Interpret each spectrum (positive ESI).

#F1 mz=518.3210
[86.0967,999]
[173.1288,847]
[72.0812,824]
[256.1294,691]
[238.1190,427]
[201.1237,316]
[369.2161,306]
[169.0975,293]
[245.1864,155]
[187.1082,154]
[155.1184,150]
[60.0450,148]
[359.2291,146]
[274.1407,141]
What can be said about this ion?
Low-mass fragments fit 173.1288 C8H17N2O2+, 169.0975 C8H13N2O2+, 155.1184 C8H15N2O+, 86.0967 C5H12N+, 72.0812 C4H10N+, 60.0450 C2H6NO+. No formula scored well. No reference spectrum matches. Retention time: 259 s.

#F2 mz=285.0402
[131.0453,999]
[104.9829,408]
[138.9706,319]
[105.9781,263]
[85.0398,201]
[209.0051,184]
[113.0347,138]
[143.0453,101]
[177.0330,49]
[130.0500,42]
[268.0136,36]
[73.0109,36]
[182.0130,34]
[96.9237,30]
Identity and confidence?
Low-mass fragments fit 143.0453 C5H7N2O3+, 113.0347 C4H5N2O2+, 85.0398 C3H5N2O+. No formula scored well. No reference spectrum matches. Retention time: 236 s.

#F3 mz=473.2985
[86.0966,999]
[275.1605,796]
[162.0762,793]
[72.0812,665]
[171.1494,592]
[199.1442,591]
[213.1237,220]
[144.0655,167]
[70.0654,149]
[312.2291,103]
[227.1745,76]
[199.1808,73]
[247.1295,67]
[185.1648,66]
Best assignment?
Low-mass fragments fit 171.1494 C9H19N2O+, 162.0762 C6H12NO4+, 144.0655 C6H10NO3+, 86.0966 C5H12N+, 72.0812 C4H10N+, 70.0654 C4H8N+. No formula scored well. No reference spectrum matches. Retention time: 253 s.

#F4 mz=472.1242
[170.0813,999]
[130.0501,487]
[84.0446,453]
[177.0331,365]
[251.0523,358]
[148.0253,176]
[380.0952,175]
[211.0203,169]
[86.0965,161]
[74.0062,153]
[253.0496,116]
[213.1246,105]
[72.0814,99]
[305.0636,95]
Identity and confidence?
Low-mass fragments fit 170.0813 C8H12NO3+, 130.0501 C5H8NO3+, 86.0965 C5H12N+, 84.0446 C4H6NO+, 72.0814 C4H10N+. No formula scored well. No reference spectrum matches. Retention time: 248 s.

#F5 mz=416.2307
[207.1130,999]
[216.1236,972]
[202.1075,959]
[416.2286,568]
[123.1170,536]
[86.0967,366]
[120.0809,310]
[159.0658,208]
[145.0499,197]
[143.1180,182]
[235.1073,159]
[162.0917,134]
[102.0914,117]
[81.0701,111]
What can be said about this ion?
Low-mass fragments fit 159.0658 C7H11O4+, 145.0499 C6H9O4+, 143.1180 C7H15N2O+, 123.1170 C9H15+, 120.0809 C8H10N+, 102.0914 C5H12NO+, 86.0967 C5H12N+, 81.0701 C6H9+. Tentative formulas, best first: C21H30N5O4+, score 0.09. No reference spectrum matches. Retention time: 230 s.

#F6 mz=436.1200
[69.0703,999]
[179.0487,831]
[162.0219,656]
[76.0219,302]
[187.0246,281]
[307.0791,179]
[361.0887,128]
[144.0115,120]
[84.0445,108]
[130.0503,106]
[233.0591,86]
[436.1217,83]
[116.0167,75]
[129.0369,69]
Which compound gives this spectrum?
Losses from the precursor: C2H5NO2 to 361.0887. Low-mass fragments fit 130.0503 C5H8NO3+, 84.0445 C4H6NO+, 69.0703 C5H9+. No formula scored well. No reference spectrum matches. Retention time: 256 s.

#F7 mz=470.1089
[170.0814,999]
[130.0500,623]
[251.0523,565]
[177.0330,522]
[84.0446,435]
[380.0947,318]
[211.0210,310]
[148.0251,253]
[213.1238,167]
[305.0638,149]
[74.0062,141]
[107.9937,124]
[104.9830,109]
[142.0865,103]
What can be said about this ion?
Low-mass fragments fit 170.0814 C8H12NO3+, 142.0865 C7H12NO2+, 130.0500 C5H8NO3+, 84.0446 C4H6NO+. No formula scored well. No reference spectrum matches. Retention time: 250 s.

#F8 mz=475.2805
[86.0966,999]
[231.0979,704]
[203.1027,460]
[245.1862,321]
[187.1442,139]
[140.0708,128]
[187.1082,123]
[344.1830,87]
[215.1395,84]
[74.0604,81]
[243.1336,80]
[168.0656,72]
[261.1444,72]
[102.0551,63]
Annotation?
Tentative formulas, best first: C26H39N2O6+, score 0.66. If C26H39N2O6+: fragment formulas: 261.1444 C11H21N2O5+, 245.1862 C12H25N2O3+, 243.1336 C11H19N2O4+, 231.0979 C9H15N2O5+, 215.1395 C10H19N2O3+, 203.1027 C8H15N2O4+, 187.1442 C9H19N2O2+, 187.1082 C8H15N2O3+, 168.0656 C8H10NO3+, 140.0708 C7H10NO2+, 102.0551 C4H8NO2+, 86.0966 C5H12N+, 74.0604 C3H8NO+. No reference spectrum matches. Retention time: 241 s.

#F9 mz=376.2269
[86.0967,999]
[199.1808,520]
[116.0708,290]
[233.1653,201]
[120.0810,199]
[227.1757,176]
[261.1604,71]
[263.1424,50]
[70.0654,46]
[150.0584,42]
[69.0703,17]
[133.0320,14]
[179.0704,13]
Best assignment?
Tentative formulas, best first: C17H34N3O4S+, score 0.86. The first would be C17H33N3O4S as [M+H]+. If C17H34N3O4S+: main product ions: 263.1424 C11H23N2O3S+, 261.1604 C15H21N2O2+, 233.1653 C14H21N2O+, 227.1757 C12H23N2O2+, 199.1808 C11H23N2O+, 150.0584 C5H12NO2S+, 120.0810 C8H10N+, 116.0708 C5H10NO2+, 86.0967 C5H12N+, 70.0654 C4H8N+. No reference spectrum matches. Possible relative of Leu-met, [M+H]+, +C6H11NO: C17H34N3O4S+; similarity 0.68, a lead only. Retention time: 244 s.

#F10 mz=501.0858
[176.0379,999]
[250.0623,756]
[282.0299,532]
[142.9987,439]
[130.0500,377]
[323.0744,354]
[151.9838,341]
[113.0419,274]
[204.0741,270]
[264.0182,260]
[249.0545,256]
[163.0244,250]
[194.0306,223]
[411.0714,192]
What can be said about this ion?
Low-mass fragments fit 130.0500 C5H8NO3+. No formula scored well. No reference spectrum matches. Retention time: 247 s.

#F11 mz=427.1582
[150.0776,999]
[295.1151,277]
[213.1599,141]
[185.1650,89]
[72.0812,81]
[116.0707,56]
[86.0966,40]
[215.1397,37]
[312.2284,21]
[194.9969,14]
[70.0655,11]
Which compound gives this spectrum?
[M+H]+ of C16H22N6O8; best candidate, uncertain: CC(O)C(NC(=O)N(C)c1ncnc2c1ncn2C1OC(CO)C(O)C1O)C(=O)O. Class: Purine nucleosides. Retention time: 253 s.
Peak formulas, by exact mass: m/z 295.1151 C11H15N6O4+; m/z 150.0776 C6H8N5+; m/z 116.0707 C5H10NO2+; m/z 72.0812 C4H10N+
Structure candidates for C16H22N6O8 [M+H]+, most likely first: CC(O)C(NC(=O)N(C)c1ncnc2c1ncn2C1OC(CO)C(O)C1O)C(=O)O (0.66); CN(C(=O)NC1OCC(O)C1O)c1ncnc2c1ncn2C1OC(CO)C(O)C1O (0.04); CC(O)C(NC(=O)N(C)c1ncnc2c1ncn2C1(CO)OCC(O)C1O)C(=O)O (0.03); something else (0.27)

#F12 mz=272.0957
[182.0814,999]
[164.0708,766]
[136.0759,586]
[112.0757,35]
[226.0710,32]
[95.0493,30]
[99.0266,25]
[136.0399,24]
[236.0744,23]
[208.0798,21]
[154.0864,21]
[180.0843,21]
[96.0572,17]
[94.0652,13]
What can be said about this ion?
Tentative formulas, best first: C12H18NO4S+, score 0.89. The first would be C12H17NO4S as [M+H]+. If C12H18NO4S+: fragments: 182.0814 C9H12NO3+, 164.0708 C9H10NO2+, 136.0759 C8H10NO+. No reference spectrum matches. Retention time: 250 s.

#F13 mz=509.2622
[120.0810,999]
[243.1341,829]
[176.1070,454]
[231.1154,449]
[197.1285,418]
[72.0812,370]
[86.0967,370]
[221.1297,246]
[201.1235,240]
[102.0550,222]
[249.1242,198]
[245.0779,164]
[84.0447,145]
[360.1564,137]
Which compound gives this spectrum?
Low-mass fragments fit 120.0810 C8H10N+, 102.0550 C4H8NO2+, 86.0967 C5H12N+, 84.0447 C4H6NO+, 72.0812 C4H10N+. No formula scored well. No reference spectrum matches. Retention time: 249 s.

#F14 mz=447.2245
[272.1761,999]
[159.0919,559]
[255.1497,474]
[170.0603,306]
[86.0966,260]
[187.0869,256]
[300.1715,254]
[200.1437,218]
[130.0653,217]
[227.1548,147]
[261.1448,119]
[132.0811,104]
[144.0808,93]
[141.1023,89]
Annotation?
[M+H]+ of C22H30N4O6; a weak lead is CC(C)CC(NC(=O)C(N)Cc1c[nH]c2ccccc12)C(=O)NC(CCC(=O)O)C(=O)O or something close to it. Retention time: 238 s.
Peak formulas, by exact mass: m/z 300.1715 C17H22N3O2+; m/z 272.1761 C16H22N3O+; m/z 261.1448 C11H21N2O5+; m/z 255.1497 C16H19N2O+; m/z 227.1548 C15H19N2+; m/z 200.1437 C14H18N+; m/z 187.0869 C11H11N2O+; m/z 170.0603 C11H8NO+; m/z 159.0919 C10H11N2+; m/z 144.0808 C10H10N+; m/z 141.1023 C7H13N2O+; m/z 132.0811 C9H10N+; m/z 130.0653 C9H8N+; m/z 86.0966 C5H12N+
Structure candidates for C22H30N4O6 [M+H]+, most likely first: CC(C)CC(NC(=O)C(N)Cc1c[nH]c2ccccc12)C(=O)NC(CCC(=O)O)C(=O)O (0.26); CCC(C)C(NC(=O)C(N)Cc1c[nH]c2ccccc12)C(=O)NC(CCC(=O)O)C(=O)O (0.07); something else (0.67)

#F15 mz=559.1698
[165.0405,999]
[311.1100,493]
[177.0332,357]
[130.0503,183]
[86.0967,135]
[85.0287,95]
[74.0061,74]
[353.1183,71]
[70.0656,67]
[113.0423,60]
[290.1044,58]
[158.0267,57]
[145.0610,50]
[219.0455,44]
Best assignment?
Low-mass fragments fit 165.0405 C6H5N4O2+, 145.0610 C5H9N2O3+, 130.0503 C5H8NO3+, 86.0967 C5H12N+, 85.0287 C4H5O2+, 70.0656 C4H8N+. No formula scored well. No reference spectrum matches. Retention time: 260 s.

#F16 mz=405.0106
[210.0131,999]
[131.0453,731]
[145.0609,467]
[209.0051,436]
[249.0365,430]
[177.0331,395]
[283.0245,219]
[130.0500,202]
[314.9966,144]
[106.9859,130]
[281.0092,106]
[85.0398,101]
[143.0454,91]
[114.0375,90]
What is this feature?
Low-mass fragments fit 145.0609 C5H9N2O3+, 143.0454 C5H7N2O3+, 130.0500 C5H8NO3+, 85.0398 C3H5N2O+. No formula scored well. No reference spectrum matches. Retention time: 247 s.

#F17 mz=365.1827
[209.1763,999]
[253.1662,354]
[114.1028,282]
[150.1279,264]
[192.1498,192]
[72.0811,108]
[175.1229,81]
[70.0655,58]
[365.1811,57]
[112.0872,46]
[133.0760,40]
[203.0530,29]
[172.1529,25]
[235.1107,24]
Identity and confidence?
Tentative composition C17H30KN2O4+. Another ion of the same compound would help confirm this. Retention time: 249 s.

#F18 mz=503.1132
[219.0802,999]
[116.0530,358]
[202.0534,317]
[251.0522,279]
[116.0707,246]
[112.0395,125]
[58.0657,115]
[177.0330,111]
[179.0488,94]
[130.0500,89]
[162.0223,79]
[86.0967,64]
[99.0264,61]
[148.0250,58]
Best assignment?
Low-mass fragments fit 130.0500 C5H8NO3+, 116.0707 C5H10NO2+, 112.0395 C5H6NO2+, 86.0967 C5H12N+, 58.0657 C3H8N+. Tentative formulas, best first: C23H23N2O9S+, score 0.14. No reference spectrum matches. Retention time: 239 s.

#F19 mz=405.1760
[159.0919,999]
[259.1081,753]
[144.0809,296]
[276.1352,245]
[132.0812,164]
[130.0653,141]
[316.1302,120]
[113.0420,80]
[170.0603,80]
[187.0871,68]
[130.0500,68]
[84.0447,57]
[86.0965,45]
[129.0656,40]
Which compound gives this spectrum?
C19H25N4O6+; most likely C19H24N4O6 as [M+H]+. No structure assigned. Retention time: 233 s.
Peak formulas, by exact mass: m/z 316.1302 C16H18N3O4+ (C3H7NO2 lost); m/z 276.1352 C14H18N3O3+; m/z 259.1081 C14H15N2O3+; m/z 187.0871 C11H11N2O+; m/z 170.0603 C11H8NO+; m/z 159.0919 C10H11N2+; m/z 144.0809 C10H10N+; m/z 132.0812 C9H10N+; m/z 130.0653 C9H8N+; m/z 130.0500 C5H8NO3+; m/z 129.0656 C5H9N2O2+; m/z 86.0965 C5H12N+; m/z 84.0447 C4H6NO+

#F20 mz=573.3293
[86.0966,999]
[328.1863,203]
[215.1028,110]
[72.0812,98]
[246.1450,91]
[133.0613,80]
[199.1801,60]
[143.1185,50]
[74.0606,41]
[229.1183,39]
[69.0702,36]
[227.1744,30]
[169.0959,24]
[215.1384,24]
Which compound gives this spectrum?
Low-mass fragments fit 86.0966 C5H12N+, 72.0812 C4H10N+. No formula scored well. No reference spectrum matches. Retention time: 233 s.

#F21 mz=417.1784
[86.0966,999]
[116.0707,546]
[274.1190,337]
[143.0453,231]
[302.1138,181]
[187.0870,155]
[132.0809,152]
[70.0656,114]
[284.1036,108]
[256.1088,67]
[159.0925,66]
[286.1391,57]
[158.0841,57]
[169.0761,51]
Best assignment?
Likely NC(CC(=O)O)C(=O)NC(Cc1c[nH]c2ccccc12)C(=O)N1CCCC1C(=O)O or a close isomer (C20H24N4O6, [M+H]+). Class: Carboxylic acids and derivatives. Retention time: 252 s.
Peak formulas, by exact mass: m/z 302.1138 C15H16N3O4+; m/z 286.1391 C12H20N3O5+; m/z 284.1036 C15H14N3O3+; m/z 274.1190 C14H16N3O3+; m/z 256.1088 C14H14N3O2+; m/z 187.0870 C11H11N2O+; m/z 169.0761 C11H9N2+; m/z 159.0925 C10H11N2+; m/z 143.0453 C5H7N2O3+; m/z 132.0809 C9H10N+; m/z 116.0707 C5H10NO2+; m/z 86.0966 C5H12N+; m/z 70.0656 C4H8N+
Structure candidates for C20H24N4O6 [M+H]+, most likely first: NC(CC(=O)O)C(=O)NC(Cc1c[nH]c2ccccc12)C(=O)N1CCCC1C(=O)O (0.73); something else (0.27)

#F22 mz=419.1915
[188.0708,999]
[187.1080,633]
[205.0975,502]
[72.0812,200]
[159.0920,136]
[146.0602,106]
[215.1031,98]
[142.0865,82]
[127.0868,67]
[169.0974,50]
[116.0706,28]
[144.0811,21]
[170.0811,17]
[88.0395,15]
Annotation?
Likely CC(C)C(NC(=O)C(N)CC(=O)O)C(=O)NC(Cc1c[nH]c2ccccc12)C(=O)O or a close isomer (C20H26N4O6, [M+H]+). Class: Polypeptides. Retention time: 263 s.
Peak formulas, by exact mass: m/z 215.1031 C9H15N2O4+; m/z 205.0975 C11H13N2O2+; m/z 188.0708 C11H10NO2+; m/z 187.1080 C8H15N2O3+; m/z 169.0974 C8H13N2O2+; m/z 159.0920 C10H11N2+; m/z 146.0602 C9H8NO+; m/z 142.0865 C7H12NO2+; m/z 127.0868 C6H11N2O+; m/z 72.0812 C4H10N+
Structure candidates for C20H26N4O6 [M+H]+, most likely first: CC(C)C(NC(=O)C(N)CC(=O)O)C(=O)NC(Cc1c[nH]c2ccccc12)C(=O)O (0.75); something else (0.25)

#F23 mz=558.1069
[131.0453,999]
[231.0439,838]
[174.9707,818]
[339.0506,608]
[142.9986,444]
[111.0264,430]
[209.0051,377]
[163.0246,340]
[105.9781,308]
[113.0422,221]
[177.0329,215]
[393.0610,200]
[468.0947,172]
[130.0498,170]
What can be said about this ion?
Low-mass fragments fit 130.0498 C5H8NO3+. No formula scored well. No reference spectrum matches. Retention time: 263 s.

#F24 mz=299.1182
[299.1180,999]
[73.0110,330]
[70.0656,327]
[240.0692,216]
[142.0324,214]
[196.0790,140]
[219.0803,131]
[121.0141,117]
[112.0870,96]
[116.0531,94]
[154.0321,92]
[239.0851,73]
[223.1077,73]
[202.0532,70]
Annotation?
Low-mass fragments fit 112.0870 C5H10N3+, 70.0656 C4H8N+. No formula scored well. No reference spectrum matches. Retention time: 254 s.

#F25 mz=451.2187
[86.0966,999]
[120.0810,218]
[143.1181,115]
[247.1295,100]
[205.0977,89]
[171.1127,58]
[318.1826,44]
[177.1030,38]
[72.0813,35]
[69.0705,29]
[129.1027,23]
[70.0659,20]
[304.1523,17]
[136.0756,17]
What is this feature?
Low-mass fragments fit 171.1127 C8H15N2O2+, 143.1181 C7H15N2O+, 120.0810 C8H10N+, 86.0966 C5H12N+. No formula scored well. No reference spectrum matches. Retention time: 250 s.

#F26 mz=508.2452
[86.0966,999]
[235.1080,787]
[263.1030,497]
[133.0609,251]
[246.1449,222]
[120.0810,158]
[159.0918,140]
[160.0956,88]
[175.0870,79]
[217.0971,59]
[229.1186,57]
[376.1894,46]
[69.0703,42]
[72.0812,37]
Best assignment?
Low-mass fragments fit 159.0918 C10H11N2+, 120.0810 C8H10N+, 86.0966 C5H12N+. Tentative formulas, best first: C28H34N3O6+, score 0.46. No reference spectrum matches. Retention time: 234 s.

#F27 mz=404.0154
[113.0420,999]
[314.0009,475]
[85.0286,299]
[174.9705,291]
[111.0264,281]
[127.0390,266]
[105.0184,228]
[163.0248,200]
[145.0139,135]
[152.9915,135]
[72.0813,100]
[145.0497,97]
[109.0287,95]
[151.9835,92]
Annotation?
Low-mass fragments fit 145.0497 C6H9O4+, 127.0390 C6H7O3+, 109.0287 C6H5O2+, 105.0184 C3H5O4+, 85.0286 C4H5O2+, 72.0813 C4H10N+. No formula scored well. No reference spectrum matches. Retention time: 253 s.

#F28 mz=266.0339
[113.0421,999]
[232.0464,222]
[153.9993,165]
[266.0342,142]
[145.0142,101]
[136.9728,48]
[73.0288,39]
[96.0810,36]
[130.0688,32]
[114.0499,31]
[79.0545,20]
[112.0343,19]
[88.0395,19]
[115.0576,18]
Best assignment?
Tentative composition C9H16NO2S3+. Retention time: 243 s.
Peak formulas, by exact mass: m/z 266.0342 precursor; m/z 232.0464 C9H14NO2S2+ (H2S lost); m/z 153.9993 C3H8NO2S2+; m/z 145.0142 C6H9S2+; m/z 136.9728 C3H5O2S2+; m/z 113.0421 C6H9S+

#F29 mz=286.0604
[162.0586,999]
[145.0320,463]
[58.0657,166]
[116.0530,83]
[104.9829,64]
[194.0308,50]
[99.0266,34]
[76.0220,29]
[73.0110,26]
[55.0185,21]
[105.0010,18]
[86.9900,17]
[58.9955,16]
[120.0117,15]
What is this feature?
Low-mass fragments fit 58.0657 C3H8N+. No formula scored well. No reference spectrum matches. Retention time: 232 s.

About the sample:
Acquired on: Q Exactive
Sample: extract: methanol-water 1:1; material: Onions; method: reverse phase C18, positive ESI, Q Exactive
Data set: Burger ingredients common human diet
